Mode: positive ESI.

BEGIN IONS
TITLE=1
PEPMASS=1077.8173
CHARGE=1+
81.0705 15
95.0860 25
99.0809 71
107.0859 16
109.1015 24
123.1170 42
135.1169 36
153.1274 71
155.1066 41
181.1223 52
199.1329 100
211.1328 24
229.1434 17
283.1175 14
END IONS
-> Low-mass fragments fit 155.1066 C9H15O2+, 153.1274 C10H17O+, 135.1169 C10H15+, 123.1170 C9H15+, 99.0809 C6H11O+. Eluted at 730 s.

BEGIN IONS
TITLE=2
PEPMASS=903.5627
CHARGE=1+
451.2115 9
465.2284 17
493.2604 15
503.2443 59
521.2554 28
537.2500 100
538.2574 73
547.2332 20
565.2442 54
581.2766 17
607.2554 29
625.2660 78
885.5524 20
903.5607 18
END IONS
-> Losses from the precursor: H2O to 885.5524. Peaks explained: 885.5524 C55H73N4O6+, 625.2660 C35H37N4O7+, 607.2554 C35H35N4O6+, 565.2442 C33H33N4O5+, 538.2574 C29H36N3O7+, 537.2500 C32H33N4O4+. [M+H]+ of C55H74N4O7; a weak lead is C=Cc1c(C)c2cc3nc(c4c5nc(cc6[nH]c(cc1[nH]2)c(C)c6CC)C(C)=C5C(=O)OC4(O)C(=O)OC)C(CCC(=O)OCC=C(C)CCCC(C)CCCC(C)CCCC(C)C)C3C or something close to it. Likely class: Tetrapyrroles and derivatives. Eluted at 699 s.
Candidates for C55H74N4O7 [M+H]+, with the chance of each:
- C=Cc1c(C)c2cc3nc(c4c5nc(cc6[nH]c(cc1[nH]2)c(C)c6CC)C(C)=C5C(=O)OC4(O)C(=O)OC)C(CCC(=O)OCC=C(C)CCCC(C)CCCC(C)CCCC(C)C)C3C: 0.53
- none of these: 0.47

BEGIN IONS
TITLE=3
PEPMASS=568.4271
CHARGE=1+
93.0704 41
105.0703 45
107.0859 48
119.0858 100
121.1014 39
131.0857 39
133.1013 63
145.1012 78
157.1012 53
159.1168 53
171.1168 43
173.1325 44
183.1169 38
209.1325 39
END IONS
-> Low-mass fragments fit 159.1168 C12H15+, 157.1012 C12H13+, 145.1012 C11H13+, 133.1013 C10H13+, 119.0858 C9H11+. Ranked ion formulas (unconfirmed): C38H54N3O+ (100% of fragment height). Eluted at 715 s.

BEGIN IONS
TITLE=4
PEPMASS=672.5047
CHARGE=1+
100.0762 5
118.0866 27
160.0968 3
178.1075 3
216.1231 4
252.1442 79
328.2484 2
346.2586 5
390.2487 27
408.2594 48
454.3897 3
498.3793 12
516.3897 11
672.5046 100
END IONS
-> Best ion formula, uncertain: C37H70NO9+. Another ion of the same compound would help confirm this. Eluted at 717 s.

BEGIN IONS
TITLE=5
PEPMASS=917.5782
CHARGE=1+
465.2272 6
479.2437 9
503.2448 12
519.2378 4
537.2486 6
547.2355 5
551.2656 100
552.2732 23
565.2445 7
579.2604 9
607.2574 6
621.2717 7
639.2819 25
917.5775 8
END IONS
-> Fragments: 639.2819 C36H39N4O7+, 551.2656 C33H35N4O4+. Best ion formula, uncertain: C56H77N4O7+. Eluted at 693 s.
Candidates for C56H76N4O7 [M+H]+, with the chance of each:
- C=Cc1c(C)c2cc3nc(c4c5nc(cc6[nH]c(cc1[nH]2)c(C)c6CC)C(C)=C5C(=O)OC4(OC)C(=O)OC)C(CCC(=O)OCC=C(C)CCCC(C)CCCC(C)CCCC(C)C)C3C: 0.27
- C=Cc1c2[nH]c(c1C)C=C1N=C(C(=C(O)C(=O)OC)C3=NC(=CC4=NC(=C2)C(C)=C4CC)C(C)=C3C(=O)OC)C(CCC(=O)OCC=C(C)CCCC(C)CCCC(C)CCCC(C)C)C1C: 0.04
- none of these: 0.69

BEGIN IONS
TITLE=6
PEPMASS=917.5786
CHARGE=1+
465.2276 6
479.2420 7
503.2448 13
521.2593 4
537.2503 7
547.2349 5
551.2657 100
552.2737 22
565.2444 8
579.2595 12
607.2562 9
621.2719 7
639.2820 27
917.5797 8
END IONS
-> Best ion formula, uncertain: C56H77N4O7+. Eluted at 699 s.
Candidates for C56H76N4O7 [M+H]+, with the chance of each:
- C=Cc1c(C)c2cc3nc(c4c5nc(cc6[nH]c(cc1[nH]2)c(C)c6CC)C(C)=C5C(=O)OC4(OC)C(=O)OC)C(CCC(=O)OCC=C(C)CCCC(C)CCCC(C)CCCC(C)C)C3C: 0.27
- C=Cc1c2[nH]c(c1C)C=C1N=C(C(=C(O)C(=O)OC)C3=NC(=CC4=NC(=C2)C(C)=C4CC)C(C)=C3C(=O)OC)C(CCC(=O)OCC=C(C)CCCC(C)CCCC(C)CCCC(C)C)C1C: 0.04
- none of these: 0.69

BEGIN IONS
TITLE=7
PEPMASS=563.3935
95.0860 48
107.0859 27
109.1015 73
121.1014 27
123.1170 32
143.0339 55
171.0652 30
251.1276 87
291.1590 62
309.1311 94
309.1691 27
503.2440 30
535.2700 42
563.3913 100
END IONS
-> Low-mass fragments fit 123.1170 C9H15+, 121.1014 C9H13+, 109.1015 C8H13+, 107.0859 C8H11+, 95.0860 C7H11+. Eluted at 712 s.

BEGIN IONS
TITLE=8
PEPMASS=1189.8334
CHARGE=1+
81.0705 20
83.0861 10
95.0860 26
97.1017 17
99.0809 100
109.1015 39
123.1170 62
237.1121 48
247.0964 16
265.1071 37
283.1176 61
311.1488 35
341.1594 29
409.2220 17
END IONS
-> Low-mass fragments fit 123.1170 C9H15+, 109.1015 C8H13+, 99.0809 C6H11O+, 95.0860 C7H11+, 81.0705 C6H9+. Eluted at 731 s.

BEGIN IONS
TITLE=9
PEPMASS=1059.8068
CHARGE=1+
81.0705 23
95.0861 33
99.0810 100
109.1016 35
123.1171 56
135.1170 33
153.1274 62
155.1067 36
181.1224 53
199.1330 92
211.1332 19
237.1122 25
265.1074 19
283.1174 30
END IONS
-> Low-mass fragments fit 155.1067 C9H15O2+, 153.1274 C10H17O+, 123.1171 C9H15+, 109.1016 C8H13+, 99.0810 C6H11O+. Eluted at 731 s.

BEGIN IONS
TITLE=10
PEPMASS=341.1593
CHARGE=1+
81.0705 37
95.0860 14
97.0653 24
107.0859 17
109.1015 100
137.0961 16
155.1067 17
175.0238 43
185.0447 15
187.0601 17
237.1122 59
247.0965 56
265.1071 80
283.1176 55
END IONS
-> Fragments: 265.1071 C14H17O5+, 237.1122 C13H17O4+, 109.1015 C8H13+. Ion C17H25O7+, likely [M+H]+ of C17H24O7; structure open. Eluted at 723 s.

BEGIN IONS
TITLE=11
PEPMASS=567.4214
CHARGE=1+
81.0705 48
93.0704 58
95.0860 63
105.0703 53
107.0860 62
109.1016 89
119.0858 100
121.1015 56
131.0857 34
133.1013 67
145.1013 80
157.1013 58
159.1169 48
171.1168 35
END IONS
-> Peaks explained: 145.1013 C11H13+, 133.1013 C10H13+, 119.0858 C9H11+, 109.1016 C8H13+, 107.0860 C8H11+, 95.0860 C7H11+. Ion C40H55O2+, likely [M+H]+ of C40H54O2; structure open. Likely class: Prenol lipids. Eluted at 694 s.
Candidates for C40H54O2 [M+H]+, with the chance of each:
- Diatoxanthin, CC(C#CC1=C(C)CC(O)CC1(C)C)=CC=CC(C)=CC=CC=C(C)C=CC=C(C)C=CC1=C(C)CC(O)CC1(C)C: 0.11
- none of these: 0.89

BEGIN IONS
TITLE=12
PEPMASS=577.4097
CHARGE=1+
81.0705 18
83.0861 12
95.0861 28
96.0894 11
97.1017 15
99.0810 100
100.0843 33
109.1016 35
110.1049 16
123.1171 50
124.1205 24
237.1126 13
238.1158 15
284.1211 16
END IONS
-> Ion C34H57O7+, likely [M+H]+ of C34H56O7; structure open. Eluted at 725 s.

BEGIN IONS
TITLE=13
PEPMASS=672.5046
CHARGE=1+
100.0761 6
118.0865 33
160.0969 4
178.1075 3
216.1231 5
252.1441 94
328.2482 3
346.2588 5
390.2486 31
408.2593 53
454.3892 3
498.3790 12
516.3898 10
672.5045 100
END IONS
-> Low-mass fragments fit 118.0865 C5H12NO2+, 100.0761 C5H10NO+. Ranked ion formulas (unconfirmed): C37H70NO9+ (100% of fragment height). Eluted at 710 s.

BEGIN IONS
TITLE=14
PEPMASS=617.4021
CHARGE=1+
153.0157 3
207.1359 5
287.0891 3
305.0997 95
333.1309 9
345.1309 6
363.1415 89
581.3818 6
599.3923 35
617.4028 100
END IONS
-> Losses from the precursor: H2O to 599.3923. Fragment formulas: 599.3923 C34H56NaO7+, 363.1415 C17H24NaO7+, 333.1309 C16H22NaO6+, 305.0997 C14H18NaO6+. Ion C34H58NaO8+, likely [M+Na]+ of C34H58O8; structure open. Eluted at 725 s.

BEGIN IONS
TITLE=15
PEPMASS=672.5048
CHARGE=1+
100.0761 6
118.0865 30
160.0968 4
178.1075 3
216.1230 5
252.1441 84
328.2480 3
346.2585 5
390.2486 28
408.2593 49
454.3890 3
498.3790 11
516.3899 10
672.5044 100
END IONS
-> Best ion formula, uncertain: C37H70NO9+. Another ion of the same compound would help confirm this. Eluted at 704 s.

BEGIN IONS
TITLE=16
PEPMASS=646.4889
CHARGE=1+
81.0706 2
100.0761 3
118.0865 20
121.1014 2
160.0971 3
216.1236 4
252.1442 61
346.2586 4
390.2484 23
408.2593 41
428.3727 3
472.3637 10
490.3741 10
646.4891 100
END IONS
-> Fragment formulas: 472.3637 C26H50NO6+, 408.2593 C19H38NO8+, 390.2484 C19H36NO7+, 252.1442 C10H22NO6+. Best ion formula, uncertain: C35H68NO9+. Eluted at 698 s.

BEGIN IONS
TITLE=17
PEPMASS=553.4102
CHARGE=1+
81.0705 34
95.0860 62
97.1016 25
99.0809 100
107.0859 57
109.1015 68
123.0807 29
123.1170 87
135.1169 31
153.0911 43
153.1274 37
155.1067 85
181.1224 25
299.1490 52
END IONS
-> Peaks explained: 155.1067 C9H15O2+, 123.1170 C9H15+, 109.1015 C8H13+, 107.0859 C8H11+, 99.0809 C6H11O+, 95.0860 C7H11+. Best ion formula, uncertain: C32H57O7+. Eluted at 697 s.

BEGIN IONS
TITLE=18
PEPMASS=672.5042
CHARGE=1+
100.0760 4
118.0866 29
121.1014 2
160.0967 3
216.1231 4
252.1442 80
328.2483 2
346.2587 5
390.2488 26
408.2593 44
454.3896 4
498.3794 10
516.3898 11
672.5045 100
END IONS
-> Low-mass fragments fit 118.0866 C5H12NO2+, 100.0760 C5H10NO+. Ranked ion formulas (unconfirmed): C37H70NO9+ (87% of fragment height). If right, neutral C37H69NO9, [M+H]+. Eluted at 723 s.

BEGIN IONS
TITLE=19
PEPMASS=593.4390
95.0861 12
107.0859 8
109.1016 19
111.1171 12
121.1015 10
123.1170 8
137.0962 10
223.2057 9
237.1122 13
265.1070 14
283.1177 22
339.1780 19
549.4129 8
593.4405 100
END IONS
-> Ion C33H62NaO7+, likely [M+Na]+ of C33H62O7; structure open. Eluted at 711 s.

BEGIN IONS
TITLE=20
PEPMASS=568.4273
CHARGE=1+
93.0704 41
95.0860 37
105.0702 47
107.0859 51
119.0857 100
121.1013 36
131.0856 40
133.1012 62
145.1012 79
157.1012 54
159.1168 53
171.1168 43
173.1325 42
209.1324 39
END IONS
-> Low-mass fragments fit 159.1168 C12H15+, 157.1012 C12H13+, 145.1012 C11H13+, 133.1012 C10H13+, 119.0857 C9H11+. Ranked ion formulas (unconfirmed): C36H59NO2P+ (100% of fragment height). Eluted at 709 s.

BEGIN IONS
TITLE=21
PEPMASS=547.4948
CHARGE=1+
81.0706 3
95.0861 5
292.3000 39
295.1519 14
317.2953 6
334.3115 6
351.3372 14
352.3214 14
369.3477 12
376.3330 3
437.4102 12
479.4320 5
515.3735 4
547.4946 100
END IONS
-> Losses from the precursor: C5H8 to 479.4320. Ion C33H63N4O2+, likely [M+H]+ of C33H62N4O2; structure open. Eluted at 708 s.

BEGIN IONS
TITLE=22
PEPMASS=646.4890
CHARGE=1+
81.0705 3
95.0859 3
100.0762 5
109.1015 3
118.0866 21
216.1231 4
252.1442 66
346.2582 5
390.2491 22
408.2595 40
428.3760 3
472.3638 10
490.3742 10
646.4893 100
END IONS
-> Fragment formulas: 408.2595 C19H38NO8+, 390.2491 C19H36NO7+, 252.1442 C10H22NO6+. Best ion formula, uncertain: C35H68NO9+. Eluted at 704 s.

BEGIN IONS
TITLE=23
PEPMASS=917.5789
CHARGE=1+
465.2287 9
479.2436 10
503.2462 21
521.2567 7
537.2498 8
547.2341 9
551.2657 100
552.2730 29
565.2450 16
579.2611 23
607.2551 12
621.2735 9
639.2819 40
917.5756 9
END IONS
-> Best ion formula, uncertain: C56H77N4O7+. Eluted at 717 s.
Candidates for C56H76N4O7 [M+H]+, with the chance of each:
- C=Cc1c(C)c2cc3nc(c4c5nc(cc6[nH]c(cc1[nH]2)c(C)c6CC)C(C)=C5C(=O)OC4(OC)C(=O)OC)C(CCC(=O)OCC=C(C)CCCC(C)CCCC(C)CCCC(C)C)C3C: 0.27
- C=Cc1c2[nH]c(c1C)C=C1N=C(C(=C(O)C(=O)OC)C3=NC(=CC4=NC(=C2)C(C)=C4CC)C(C)=C3C(=O)OC)C(CCC(=O)OCC=C(C)CCCC(C)CCCC(C)CCCC(C)C)C1C: 0.04
- none of these: 0.69

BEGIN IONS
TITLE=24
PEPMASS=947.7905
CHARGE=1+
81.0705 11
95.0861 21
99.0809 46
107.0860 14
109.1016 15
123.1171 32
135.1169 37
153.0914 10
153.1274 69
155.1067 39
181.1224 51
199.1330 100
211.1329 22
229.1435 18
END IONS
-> Low-mass fragments fit 155.1067 C9H15O2+, 153.1274 C10H17O+, 135.1169 C10H15+, 123.1171 C9H15+, 99.0809 C6H11O+. Eluted at 722 s.

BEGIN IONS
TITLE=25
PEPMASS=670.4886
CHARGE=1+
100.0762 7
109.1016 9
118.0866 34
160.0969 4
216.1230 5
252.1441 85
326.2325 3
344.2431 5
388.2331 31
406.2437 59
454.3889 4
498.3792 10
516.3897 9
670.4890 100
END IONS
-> Low-mass fragments fit 118.0866 C5H12NO2+, 109.1016 C8H13+, 100.0762 C5H10NO+. Ranked ion formulas (unconfirmed): C37H68NO9+ (100% of fragment height). Eluted at 732 s.

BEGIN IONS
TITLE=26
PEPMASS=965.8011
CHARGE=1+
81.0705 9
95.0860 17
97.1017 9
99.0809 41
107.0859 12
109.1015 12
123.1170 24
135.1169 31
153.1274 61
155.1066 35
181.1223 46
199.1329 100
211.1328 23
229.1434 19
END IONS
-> Low-mass fragments fit 155.1066 C9H15O2+, 153.1274 C10H17O+, 135.1169 C10H15+, 123.1170 C9H15+, 99.0809 C6H11O+. Eluted at 722 s.

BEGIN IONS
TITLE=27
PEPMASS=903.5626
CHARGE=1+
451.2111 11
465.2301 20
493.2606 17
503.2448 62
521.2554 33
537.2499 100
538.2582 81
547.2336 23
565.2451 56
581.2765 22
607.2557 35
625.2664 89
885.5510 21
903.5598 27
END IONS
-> [M+H]+ of C55H74N4O7; a weak lead is C=Cc1c(C)c2cc3nc(c4c5nc(cc6[nH]c(cc1[nH]2)c(C)c6CC)C(C)=C5C(=O)OC4(O)C(=O)OC)C(CCC(=O)OCC=C(C)CCCC(C)CCCC(C)CCCC(C)C)C3C or something close to it. Likely class: Tetrapyrroles and derivatives. Eluted at 712 s.
Candidates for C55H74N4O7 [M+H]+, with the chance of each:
- C=Cc1c(C)c2cc3nc(c4c5nc(cc6[nH]c(cc1[nH]2)c(C)c6CC)C(C)=C5C(=O)OC4(O)C(=O)OC)C(CCC(=O)OCC=C(C)CCCC(C)CCCC(C)CCCC(C)C)C3C: 0.53
- none of these: 0.47

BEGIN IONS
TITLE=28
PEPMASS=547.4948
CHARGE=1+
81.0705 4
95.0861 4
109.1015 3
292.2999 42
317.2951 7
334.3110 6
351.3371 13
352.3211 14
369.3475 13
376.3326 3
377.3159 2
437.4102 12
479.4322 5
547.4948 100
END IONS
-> Losses from the precursor: C5H8 to 479.4322. Assigned ions: 437.4102 C27H53N2O2+, 369.3475 C22H45N2O2+, 352.3211 C22H42NO2+, 351.3371 C22H43N2O+, 317.2951 C21H37N2+, 292.2999 C20H38N+. Ion C33H63N4O2+, likely [M+H]+ of C33H62N4O2; structure open. Eluted at 696 s.

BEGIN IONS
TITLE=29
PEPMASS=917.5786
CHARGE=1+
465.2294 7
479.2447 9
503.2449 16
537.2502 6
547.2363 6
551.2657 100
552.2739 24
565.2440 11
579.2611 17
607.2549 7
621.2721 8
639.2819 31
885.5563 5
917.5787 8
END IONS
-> Best ion formula, uncertain: C56H77N4O7+. Eluted at 706 s.
Candidates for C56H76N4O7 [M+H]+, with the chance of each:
- C=Cc1c(C)c2cc3nc(c4c5nc(cc6[nH]c(cc1[nH]2)c(C)c6CC)C(C)=C5C(=O)OC4(OC)C(=O)OC)C(CCC(=O)OCC=C(C)CCCC(C)CCCC(C)CCCC(C)C)C3C: 0.27
- C=Cc1c2[nH]c(c1C)C=C1N=C(C(=C(O)C(=O)OC)C3=NC(=CC4=NC(=C2)C(C)=C4CC)C(C)=C3C(=O)OC)C(CCC(=O)OCC=C(C)CCCC(C)CCCC(C)CCCC(C)C)C1C: 0.04
- none of these: 0.69

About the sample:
Source given for the study: environmental samples
Instrument: Q Exactive
Preparation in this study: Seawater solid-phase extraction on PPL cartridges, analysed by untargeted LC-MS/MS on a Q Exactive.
Extract: PPL solid-phase extraction
Material: coastal sea water DOM
Data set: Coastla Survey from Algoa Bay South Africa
